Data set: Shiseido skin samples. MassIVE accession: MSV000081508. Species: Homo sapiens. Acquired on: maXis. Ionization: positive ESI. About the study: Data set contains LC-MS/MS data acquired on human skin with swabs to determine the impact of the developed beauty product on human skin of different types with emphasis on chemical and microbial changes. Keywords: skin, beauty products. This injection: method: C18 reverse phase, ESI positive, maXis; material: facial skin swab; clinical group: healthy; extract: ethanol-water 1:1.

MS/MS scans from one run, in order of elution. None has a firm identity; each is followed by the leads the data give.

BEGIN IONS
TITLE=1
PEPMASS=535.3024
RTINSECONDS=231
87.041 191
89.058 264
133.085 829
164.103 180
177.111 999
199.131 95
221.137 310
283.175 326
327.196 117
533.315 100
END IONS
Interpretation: By mass alone: 89.058 C4H9O2+. Commonly read as 89.058 (polyethylene glycol unit), though other structures fit.

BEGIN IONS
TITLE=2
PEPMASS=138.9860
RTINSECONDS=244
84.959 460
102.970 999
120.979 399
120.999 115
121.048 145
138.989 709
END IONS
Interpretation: Likely inorganic or metal-containing ion. This scan alone may not settle the call.

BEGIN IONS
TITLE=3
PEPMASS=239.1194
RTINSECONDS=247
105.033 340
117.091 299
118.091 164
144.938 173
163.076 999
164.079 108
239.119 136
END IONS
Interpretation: Tentative formulas, best first: C13H20O2P+ 0.75.
